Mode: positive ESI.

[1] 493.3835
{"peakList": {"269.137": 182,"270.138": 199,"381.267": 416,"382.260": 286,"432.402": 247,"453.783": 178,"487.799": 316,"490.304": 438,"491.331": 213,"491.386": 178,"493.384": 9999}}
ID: Ion formula probably C28H54NaO5+. This scan alone may not settle the call. It comes off at 11.8 min.

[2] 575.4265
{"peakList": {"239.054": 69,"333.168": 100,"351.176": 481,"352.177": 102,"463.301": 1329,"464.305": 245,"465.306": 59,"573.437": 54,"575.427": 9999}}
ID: Ion C33H60NaO6+, likely [M+Na]+ of C33H60O6; structure open. This scan alone may not settle the call. It comes off at 12.0 min.
Ranked candidates for C33H60O6 [M+Na]+: tris(2-ethylhexyl) cyclohexane-1,2,4-tricarboxylate, CCCCC(CC)COC(=O)C1CCC(C(=O)OCC(CC)CCCC)C(C(=O)OCC(CC)CCCC)C1: 22%; tris(2-ethylhexyl) cyclohexane-1,3,5-tricarboxylate, CCCCC(CC)COC(=O)C1CC(C(=O)OCC(CC)CCCC)CC(C(=O)OCC(CC)CCCC)C1: 7%; tris(2-ethylhexyl) cyclohexane-1,2,3-tricarboxylate, CCCCC(CC)COC(=O)C1CCCC(C(=O)OCC(CC)CCCC)C1C(=O)OCC(CC)CCCC: 3%; other: 68%

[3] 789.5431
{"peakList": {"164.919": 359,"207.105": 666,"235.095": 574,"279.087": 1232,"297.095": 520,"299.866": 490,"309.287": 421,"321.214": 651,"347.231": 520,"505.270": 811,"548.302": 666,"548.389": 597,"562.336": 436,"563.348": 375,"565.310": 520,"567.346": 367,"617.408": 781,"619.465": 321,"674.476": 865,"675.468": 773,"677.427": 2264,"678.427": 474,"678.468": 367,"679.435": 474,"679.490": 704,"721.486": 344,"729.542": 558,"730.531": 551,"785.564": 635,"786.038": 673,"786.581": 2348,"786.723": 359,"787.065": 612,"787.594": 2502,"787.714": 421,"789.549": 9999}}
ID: Ion formula probably C44H79NaO8P+. Another ion of the same compound would help confirm this. It comes off at 12.3 min.

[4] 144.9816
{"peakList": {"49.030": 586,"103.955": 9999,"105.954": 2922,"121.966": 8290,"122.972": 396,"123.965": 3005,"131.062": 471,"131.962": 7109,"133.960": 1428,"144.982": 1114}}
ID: Likely inorganic or metal-containing ion. It comes off at 12.3 min.

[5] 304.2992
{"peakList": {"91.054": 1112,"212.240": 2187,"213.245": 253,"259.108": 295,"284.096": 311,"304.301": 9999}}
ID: Ion formula C21H38N+; adduct and structure open. It comes off at 12.5 min.

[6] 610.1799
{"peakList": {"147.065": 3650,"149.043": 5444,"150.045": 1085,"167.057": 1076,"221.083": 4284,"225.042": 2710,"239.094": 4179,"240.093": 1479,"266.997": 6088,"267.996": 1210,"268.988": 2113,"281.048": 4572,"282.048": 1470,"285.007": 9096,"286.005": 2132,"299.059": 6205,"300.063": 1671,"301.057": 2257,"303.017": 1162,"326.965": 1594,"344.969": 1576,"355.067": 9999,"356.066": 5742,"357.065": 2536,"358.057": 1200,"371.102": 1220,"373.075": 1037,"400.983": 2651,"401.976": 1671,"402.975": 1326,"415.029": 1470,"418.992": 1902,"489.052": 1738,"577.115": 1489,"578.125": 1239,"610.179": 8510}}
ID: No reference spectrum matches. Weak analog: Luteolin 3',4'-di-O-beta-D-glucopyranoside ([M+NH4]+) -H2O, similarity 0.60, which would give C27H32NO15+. No confident formula. It comes off at 12.5 min.

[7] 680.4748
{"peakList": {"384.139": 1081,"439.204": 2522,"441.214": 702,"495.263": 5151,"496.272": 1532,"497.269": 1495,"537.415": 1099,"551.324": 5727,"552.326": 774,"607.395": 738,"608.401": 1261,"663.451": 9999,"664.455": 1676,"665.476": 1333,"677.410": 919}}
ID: Main product ions: 663.451 C42H64O4P+, 495.263 C30H40O4P+, 439.204 C26H32O4P+. Likely Tris(2,4-di-tert-butylphenyl)phosphate, CC(C)(C)c1ccc(OP(=O)(Oc2ccc(C(C)(C)C)cc2C(C)(C)C)Oc2ccc(C(C)(C)C)cc2C(C)(C)C)c(C(C)(C)C)c1 (C42H63O4P, [M+NH4]+). Likely class: Organic phosphoric acids and derivatives. It comes off at 12.8 min.
Ranked candidates for C42H63O4P [M+NH4]+: Tris(2,4-di-tert-butylphenyl)phosphate, CC(C)(C)c1ccc(OP(=O)(Oc2ccc(C(C)(C)C)cc2C(C)(C)C)Oc2ccc(C(C)(C)C)cc2C(C)(C)C)c(C(C)(C)C)c1: 82%; other: 18%

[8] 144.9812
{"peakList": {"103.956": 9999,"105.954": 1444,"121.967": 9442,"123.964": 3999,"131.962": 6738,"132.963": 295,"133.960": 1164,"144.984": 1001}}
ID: Likely inorganic or metal-containing ion. It comes off at 12.8 min.

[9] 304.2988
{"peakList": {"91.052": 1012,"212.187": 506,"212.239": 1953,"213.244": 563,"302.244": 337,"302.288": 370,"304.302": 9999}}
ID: [M]+ of C21H38N; probably Benzododecinium, CCCCCCCCCCCC[N+](C)(C)Cc1ccccc1 or a near isomer. It comes off at 13.0 min.

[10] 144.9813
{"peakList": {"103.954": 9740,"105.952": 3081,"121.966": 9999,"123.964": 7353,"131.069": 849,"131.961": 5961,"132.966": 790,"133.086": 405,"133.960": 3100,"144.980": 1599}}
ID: Likely inorganic or metal-containing ion. It comes off at 13.4 min.

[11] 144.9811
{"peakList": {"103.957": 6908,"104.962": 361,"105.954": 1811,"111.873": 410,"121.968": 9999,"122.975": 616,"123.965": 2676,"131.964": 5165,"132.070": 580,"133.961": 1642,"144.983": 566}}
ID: Likely inorganic or metal-containing ion. It comes off at 13.9 min.

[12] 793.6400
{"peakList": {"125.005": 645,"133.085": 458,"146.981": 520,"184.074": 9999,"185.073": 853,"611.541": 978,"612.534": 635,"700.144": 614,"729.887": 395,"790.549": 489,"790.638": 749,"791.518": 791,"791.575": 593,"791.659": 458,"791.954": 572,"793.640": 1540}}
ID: Ion C43H90N2O8P+, likely [M+NH4]+ of C43H86NO8P; structure open. Likely class: Glycerophospholipids. This scan alone may not settle the call. It comes off at 14.2 min.

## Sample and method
Source: Tunicata
Acquired on: Bruker Maxis qTOF
Preparation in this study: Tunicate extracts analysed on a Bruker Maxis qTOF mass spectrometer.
Setting: South Africa marine collection
Method: Bruker Maxis qTOF
Material: tunicate extract
Dataset: South African Tunicate Collection
